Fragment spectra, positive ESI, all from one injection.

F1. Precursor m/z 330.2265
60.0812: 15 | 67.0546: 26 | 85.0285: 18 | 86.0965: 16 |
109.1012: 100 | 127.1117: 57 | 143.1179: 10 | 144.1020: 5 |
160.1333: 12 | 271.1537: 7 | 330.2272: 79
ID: Likely formula C17H31NO5 ([M+H]+, ion C17H32NO5+). (p = 0.89). tR 223 s.
Peak assignments: 60.0812 C3H10N+; 67.0546 C5H7+; 85.0285 C4H5O2+; 86.0965 C5H12N+; 109.1012 C8H13+; 127.1117 C8H15O+; 144.1020 C7H14NO2+; 160.1333 C8H18NO2+; 271.1537 C14H23O5+ loss of C3H9N; 330.2272 precursor

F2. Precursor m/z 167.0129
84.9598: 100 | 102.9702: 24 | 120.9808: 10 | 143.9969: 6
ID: Reads as inorganic or metal-containing ion. (p = 0.80). tR 234 s.

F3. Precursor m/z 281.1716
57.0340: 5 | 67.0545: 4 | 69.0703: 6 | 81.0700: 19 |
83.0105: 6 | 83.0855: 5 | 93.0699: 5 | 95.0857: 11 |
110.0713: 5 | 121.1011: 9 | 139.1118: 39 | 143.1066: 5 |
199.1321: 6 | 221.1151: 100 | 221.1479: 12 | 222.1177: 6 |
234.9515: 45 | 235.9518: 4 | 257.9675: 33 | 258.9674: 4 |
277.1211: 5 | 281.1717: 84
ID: Likely formula C14H26O4 ([M+Na]+, ion C14H26NaO4+). (p = 0.86). tR 246 s.
Peak assignments: 57.0340 C3H5O+; 67.0545 C5H7+; 69.0703 C5H9+; 81.0700 C6H9+; 83.0105 C2H4NaO2+; 83.0855 C6H11+; 93.0699 C7H9+; 95.0857 C7H11+; 121.1011 C9H13+; 139.1118 C9H15O+; 143.1066 C8H15O2+; 199.1321 C11H19O3+ loss of C3H7NaO; 221.1151 C11H18NaO3+ loss of C3H8O; 281.1717 precursor

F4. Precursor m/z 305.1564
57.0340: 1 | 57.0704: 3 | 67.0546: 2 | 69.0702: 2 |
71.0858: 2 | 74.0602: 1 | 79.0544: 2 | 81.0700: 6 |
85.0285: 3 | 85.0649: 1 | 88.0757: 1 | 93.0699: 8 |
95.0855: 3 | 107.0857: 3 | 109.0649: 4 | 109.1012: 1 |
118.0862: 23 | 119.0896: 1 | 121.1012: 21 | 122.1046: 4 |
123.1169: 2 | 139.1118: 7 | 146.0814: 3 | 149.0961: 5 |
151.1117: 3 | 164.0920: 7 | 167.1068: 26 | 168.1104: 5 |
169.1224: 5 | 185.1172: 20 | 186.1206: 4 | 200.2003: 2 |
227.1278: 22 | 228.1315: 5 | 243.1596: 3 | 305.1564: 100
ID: [M+Na]+ of C12H26O7; best candidate, uncertain: Hexaethylene glycol, OCCOCCOCCOCCOCCOCCO. Another ion of the same compound would help confirm this. (p = 0.52). tR 255 s.
Peak assignments: 57.0340 C3H5O+; 57.0704 C4H9+; 67.0546 C5H7+; 69.0702 C5H9+; 71.0858 C5H11+; 79.0544 C6H7+; 81.0700 C6H9+; 85.0285 C4H5O2+; 85.0649 C5H9O+; 93.0699 C7H9+; 95.0855 C7H11+; 107.0857 C8H11+; 109.0649 C7H9O+; 109.1012 C8H13+; 121.1012 C9H13+; 123.1169 C9H15+; 139.1118 C9H15O+; 149.0961 C10H13O+; 151.1117 C10H15O+; 167.1068 C10H15O2+; 169.1224 C10H17O2+; 185.1172 C10H17O3+; 227.1278 C12H19O4+ loss of H7NaO3; 305.1564 precursor

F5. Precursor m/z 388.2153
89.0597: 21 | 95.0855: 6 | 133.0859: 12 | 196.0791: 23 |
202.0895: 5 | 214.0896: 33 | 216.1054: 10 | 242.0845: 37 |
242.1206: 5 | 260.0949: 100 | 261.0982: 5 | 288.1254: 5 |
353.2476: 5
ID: Tentative composition C19H34NO5S+. (p = 0.84). tR 251 s.
Peak assignments: 95.0855 C7H11+; 196.0791 C10H14NOS+; 202.0895 C9H16NO2S+; 214.0896 C10H16NO2S+; 216.1054 C10H18NO2S+; 242.0845 C11H16NO3S+; 242.1206 C12H20NO2S+; 260.0949 C11H18NO4S+; 288.1254 C13H22NO4S+
Ranked candidates for C19H30O5S [M+NH4]+: 10% epiandrosterone sulfate, CC12CCC3C(CCC4CC(OS(=O)(=O)O)CCC43C)C1CCC2=O; 90% other

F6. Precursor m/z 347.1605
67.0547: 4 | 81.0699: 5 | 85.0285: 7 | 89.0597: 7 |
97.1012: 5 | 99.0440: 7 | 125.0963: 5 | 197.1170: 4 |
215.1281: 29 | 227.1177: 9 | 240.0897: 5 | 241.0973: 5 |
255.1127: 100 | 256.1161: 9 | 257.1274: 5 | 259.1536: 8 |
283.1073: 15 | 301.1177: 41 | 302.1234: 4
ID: Likely formula C18H22N2O5 ([M+H]+, ion C18H23N2O5+). (p = 0.81). tR 223 s.
Peak assignments: 67.0547 C5H7+; 81.0699 C6H9+; 85.0285 C4H5O2+; 97.1012 C7H13+; 99.0440 C5H7O2+; 125.0963 C8H13O+; 197.1170 C11H17O3+; 215.1281 C11H19O4+; 227.1177 C14H15N2O+; 241.0973 C14H13N2O2+; 255.1127 C15H15N2O2+ loss of C3H8O3; 257.1274 C15H17N2O2+ loss of C3H6O3; 283.1073 C16H15N2O3+ loss of C2H8O2; 301.1177 C16H17N2O4+ loss of C2H6O

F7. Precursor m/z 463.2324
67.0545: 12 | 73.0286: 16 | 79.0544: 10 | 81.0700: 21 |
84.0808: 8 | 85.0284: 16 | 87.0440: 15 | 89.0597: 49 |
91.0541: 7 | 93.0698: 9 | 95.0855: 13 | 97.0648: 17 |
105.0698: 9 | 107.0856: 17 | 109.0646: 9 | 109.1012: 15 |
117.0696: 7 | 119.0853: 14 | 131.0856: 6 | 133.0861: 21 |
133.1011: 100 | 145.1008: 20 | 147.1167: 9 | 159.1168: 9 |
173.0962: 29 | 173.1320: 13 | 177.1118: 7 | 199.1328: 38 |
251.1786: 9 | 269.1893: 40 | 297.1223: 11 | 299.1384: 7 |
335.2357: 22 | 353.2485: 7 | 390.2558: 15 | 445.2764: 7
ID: Likely formula C25H34O8 ([M+H]+, ion C25H35O8+). (p = 0.79). tR 251 s.
Peak assignments: 67.0545 C5H7+; 73.0286 C3H5O2+; 79.0544 C6H7+; 81.0700 C6H9+; 85.0284 C4H5O2+; 87.0440 C4H7O2+; 89.0597 C4H9O2+; 91.0541 C7H7+; 93.0698 C7H9+; 95.0855 C7H11+; 97.0648 C6H9O+; 105.0698 C8H9+; 107.0856 C8H11+; 109.0646 C7H9O+; 109.1012 C8H13+; 117.0696 C9H9+; 119.0853 C9H11+; 131.0856 C10H11+; 145.1008 C11H13+; 147.1167 C11H15+; 159.1168 C12H15+; 173.0962 C12H13O+; 173.1320 C13H17+; 177.1118 C8H17O4+; 199.1328 C11H19O3+; 251.1786 C19H23+; 269.1893 C19H25O+
Ranked candidates for C25H34O8 [M+H]+: 47% 6-dehydrotestosterone 17-glucosiduronic acid, CC12CCC(=O)C=C1C=CC1C2CCC2(C)C(OC3OC(C(=O)O)C(O)C(O)C3O)CCC12; 5% CC(=O)OC1CCC2C3CCC4=CC(=O)CCC4(C)C3C(OC(=O)CCOC(=O)O)CC12C; 4% CC12CCC3C(CC=C4C=C(OC5OC(C(=O)O)C(O)C(O)C5O)CCC43C)C1CCC2=O; 44% other

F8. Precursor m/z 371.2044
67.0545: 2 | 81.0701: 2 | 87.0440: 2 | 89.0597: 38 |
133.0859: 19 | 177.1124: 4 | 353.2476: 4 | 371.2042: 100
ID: Tentative composition C22H28NO4+. The selected precursor is its M+1 isotope peak. (p = 0.68). tR 238 s.

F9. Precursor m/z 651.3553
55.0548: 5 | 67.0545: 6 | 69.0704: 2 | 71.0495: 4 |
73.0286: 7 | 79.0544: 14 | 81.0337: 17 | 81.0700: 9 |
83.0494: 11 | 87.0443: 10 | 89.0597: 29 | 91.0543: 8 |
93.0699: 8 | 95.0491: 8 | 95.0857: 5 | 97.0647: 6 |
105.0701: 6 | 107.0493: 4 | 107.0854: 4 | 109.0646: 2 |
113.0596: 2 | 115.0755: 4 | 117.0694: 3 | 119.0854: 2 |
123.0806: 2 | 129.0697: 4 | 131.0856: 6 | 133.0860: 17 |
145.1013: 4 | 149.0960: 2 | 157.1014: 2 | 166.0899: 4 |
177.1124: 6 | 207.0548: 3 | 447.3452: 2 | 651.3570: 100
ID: Likely formula C29H56O14 ([M+Na]+, ion C29H56NaO14+). Another ion of the same compound would help confirm this. (p = 0.81). tR 246 s.
Peak assignments: 55.0548 C4H7+; 67.0545 C5H7+; 69.0704 C5H9+; 71.0495 C4H7O+; 73.0286 C3H5O2+; 79.0544 C6H7+; 81.0337 C5H5O+; 81.0700 C6H9+; 83.0494 C5H7O+; 87.0443 C4H7O2+; 89.0597 C4H9O2+; 91.0543 C7H7+; 93.0699 C7H9+; 95.0491 C6H7O+; 95.0857 C7H11+; 97.0647 C6H9O+; 105.0701 C8H9+; 107.0493 C7H7O+; 107.0854 C8H11+; 109.0646 C7H9O+; 113.0596 C6H9O2+; 115.0755 C6H11O2+; 117.0694 C9H9+; 119.0854 C9H11+; 123.0806 C8H11O+; 129.0697 C10H9+; 131.0856 C10H11+; 145.1013 C11H13+; 149.0960 C10H13O+; 157.1014 C12H13+; 177.1124 C8H17O4+; 651.3570 precursor

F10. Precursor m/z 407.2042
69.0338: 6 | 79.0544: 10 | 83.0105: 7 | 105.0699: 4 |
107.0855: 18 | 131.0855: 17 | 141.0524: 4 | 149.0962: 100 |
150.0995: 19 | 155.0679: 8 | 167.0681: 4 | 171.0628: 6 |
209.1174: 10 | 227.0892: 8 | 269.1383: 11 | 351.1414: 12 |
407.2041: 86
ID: Likely formula C20H32O7 ([M+Na]+, ion C20H32NaO7+). (p = 0.76). tR 245 s.
Peak assignments: 69.0338 C4H5O+; 79.0544 C6H7+; 83.0105 C2H4NaO2+; 105.0699 C8H9+; 107.0855 C8H11+; 131.0855 C10H11+; 141.0524 C5H10NaO3+; 149.0962 C10H13O+; 155.0679 C6H12NaO3+; 167.0681 C7H12NaO3+; 171.0628 C6H12NaO4+; 209.1174 C12H17O3+; 227.0892 C9H16NaO5+; 269.1383 C14H21O5+; 351.1414 C16H24NaO7+ loss of C4H8; 407.2041 precursor

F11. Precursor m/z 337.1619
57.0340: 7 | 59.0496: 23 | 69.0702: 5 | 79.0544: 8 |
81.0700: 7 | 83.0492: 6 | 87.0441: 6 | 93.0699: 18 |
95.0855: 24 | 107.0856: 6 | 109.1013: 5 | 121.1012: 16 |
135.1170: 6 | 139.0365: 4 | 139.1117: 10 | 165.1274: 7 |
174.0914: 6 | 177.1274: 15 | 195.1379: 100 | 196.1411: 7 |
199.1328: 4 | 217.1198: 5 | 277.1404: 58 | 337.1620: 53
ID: Likely formula C16H26O6 ([M+Na]+, ion C16H26NaO6+). (p = 0.89). tR 238 s.
Peak assignments: 57.0340 C3H5O+; 59.0496 C3H7O+; 69.0702 C5H9+; 79.0544 C6H7+; 81.0700 C6H9+; 83.0492 C5H7O+; 87.0441 C4H7O2+; 93.0699 C7H9+; 95.0855 C7H11+; 107.0856 C8H11+; 109.1013 C8H13+; 121.1012 C9H13+; 135.1170 C10H15+; 139.0365 C5H8NaO3+; 139.1117 C9H15O+; 165.1274 C11H17O+; 177.1274 C12H17O+; 195.1379 C12H19O2+; 199.1328 C11H19O3+; 217.1198 C12H18NaO2+; 277.1404 C14H22NaO4+ loss of C2H4O2; 337.1620 precursor

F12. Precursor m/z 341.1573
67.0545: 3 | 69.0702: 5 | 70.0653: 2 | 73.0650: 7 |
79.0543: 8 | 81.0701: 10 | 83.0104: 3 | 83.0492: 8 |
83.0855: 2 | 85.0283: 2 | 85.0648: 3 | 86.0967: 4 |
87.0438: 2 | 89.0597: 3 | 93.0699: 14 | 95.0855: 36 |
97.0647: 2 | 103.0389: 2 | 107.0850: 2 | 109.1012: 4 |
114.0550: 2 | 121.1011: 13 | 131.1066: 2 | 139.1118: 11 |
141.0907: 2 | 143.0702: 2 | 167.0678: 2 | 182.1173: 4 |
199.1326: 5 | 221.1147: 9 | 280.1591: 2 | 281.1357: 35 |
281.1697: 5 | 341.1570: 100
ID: Precursor loses C2H4O2 to 281.1357. By mass alone: 143.0702 C7H11O3+, 141.0907 C8H13O2+, 139.1118 C9H15O+, 131.1066 C7H15O2+, 121.1011 C9H13+, 114.0550 C5H8NO2+, 109.1012 C8H13+, 107.0850 C8H11+, 103.0389 C4H7O3+, 97.0647 C6H9O+, 95.0855 C7H11+, 93.0699 C7H9+, 89.0597 C4H9O2+, 87.0438 C4H7O2+, 86.0967 C5H12N+, 85.0648 C5H9O+, 85.0283 C4H5O2+, 83.0855 C6H11+, 83.0492 C5H7O+, 81.0701 C6H9+, 79.0543 C6H7+, 73.0650 C4H9O+, 70.0653 C4H8N+, 69.0702 C5H9+, 67.0545 C5H7+. tR 236 s.

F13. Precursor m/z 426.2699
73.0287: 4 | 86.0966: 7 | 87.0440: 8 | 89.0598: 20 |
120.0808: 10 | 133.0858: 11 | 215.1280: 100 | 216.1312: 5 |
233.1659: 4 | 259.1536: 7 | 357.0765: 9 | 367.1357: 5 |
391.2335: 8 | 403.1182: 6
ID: Likely formula C19H36O9 ([M+NH4]+, ion C19H40NO9+). A better scan would help confirm this. (p = 0.81). tR 230 s.
Peak assignments: 73.0287 C3H5O2+; 87.0440 C4H7O2+; 89.0598 C4H9O2+; 215.1280 C11H19O4+; 391.2335 C19H35O8+ loss of H2O + NH3
Ranked candidates for C19H36O9 [M+NH4]+: 11% O=C(O)CCCCCCCC(=O)OCCOCCOCCOCCOCCO (in silico); 89% other

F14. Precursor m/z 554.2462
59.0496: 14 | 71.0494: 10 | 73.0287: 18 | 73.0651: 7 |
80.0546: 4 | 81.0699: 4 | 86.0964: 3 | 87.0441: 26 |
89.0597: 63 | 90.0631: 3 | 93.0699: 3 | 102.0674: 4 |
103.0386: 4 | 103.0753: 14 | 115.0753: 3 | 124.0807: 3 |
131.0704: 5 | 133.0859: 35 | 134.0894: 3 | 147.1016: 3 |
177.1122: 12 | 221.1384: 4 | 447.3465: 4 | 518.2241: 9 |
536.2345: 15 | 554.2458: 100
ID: Precursor loses 2 H2O to 518.2241. Formula candidates: C27H37N3NaO8+ 0.56. If right, neutral C27H37N3O8, [M+Na]+. If C27H37N3NaO8+: assigned ions: 536.2345 C27H35N3NaO7+, 147.1016 C7H15O3+, 131.0704 C6H11O3+, 115.0753 C6H11O2+, 103.0753 C5H11O2+, 103.0386 C4H7O3+, 93.0699 C7H9+, 87.0441 C4H7O2+, 86.0964 C5H12N+, 81.0699 C6H9+, 73.0651 C4H9O+, 73.0287 C3H5O2+, 71.0494 C4H7O+, 59.0496 C3H7O+. tR 231 s.

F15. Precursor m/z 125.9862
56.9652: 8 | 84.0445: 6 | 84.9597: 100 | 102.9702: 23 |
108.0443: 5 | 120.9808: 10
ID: Likely calcium adduct ion: CaC3H4NO2+. (p = 0.65). tR 239 s.

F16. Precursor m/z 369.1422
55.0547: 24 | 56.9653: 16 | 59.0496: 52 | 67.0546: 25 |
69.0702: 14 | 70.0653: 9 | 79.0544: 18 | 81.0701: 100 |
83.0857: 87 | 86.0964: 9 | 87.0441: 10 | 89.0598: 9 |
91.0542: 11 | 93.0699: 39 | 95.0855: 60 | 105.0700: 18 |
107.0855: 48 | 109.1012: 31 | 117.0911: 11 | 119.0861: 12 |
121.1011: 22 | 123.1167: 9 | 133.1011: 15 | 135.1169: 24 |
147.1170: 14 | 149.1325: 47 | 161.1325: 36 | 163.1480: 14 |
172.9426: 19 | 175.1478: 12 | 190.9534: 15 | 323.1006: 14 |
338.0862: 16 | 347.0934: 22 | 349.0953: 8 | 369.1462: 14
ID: Likely formula C18H22N2O5 ([M+Na]+, ion C18H22N2NaO5+). Another ion of the same compound would help confirm this. (p = 0.79). tR 224 s.
Peak assignments: 55.0547 C4H7+; 59.0496 C3H7O+; 67.0546 C5H7+; 69.0702 C5H9+; 70.0653 C4H8N+; 79.0544 C6H7+; 81.0701 C6H9+; 83.0857 C6H11+; 86.0964 C5H12N+; 87.0441 C4H7O2+; 91.0542 C7H7+; 93.0699 C7H9+; 95.0855 C7H11+; 105.0700 C8H9+; 107.0855 C8H11+; 109.1012 C8H13+; 117.0911 C6H13O2+; 119.0861 C9H11+; 121.1011 C9H13+; 123.1167 C9H15+; 135.1169 C10H15+; 147.1170 C11H15+; 149.1325 C11H17+; 161.1325 C12H17+; 163.1480 C12H19+; 175.1478 C13H19+; 323.1006 C16H16N2NaO4+ loss of C2H6O; 369.1462 precursor

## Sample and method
Species: Homo sapiens
Mass spectrometer: Q Exactive
Study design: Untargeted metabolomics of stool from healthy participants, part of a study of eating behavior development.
Method: C18 RP-UHPLC, Q Exactive, positive mode
Material: stool
Clinical group: healthy
Extract: ethanol-water (9:1)
Study: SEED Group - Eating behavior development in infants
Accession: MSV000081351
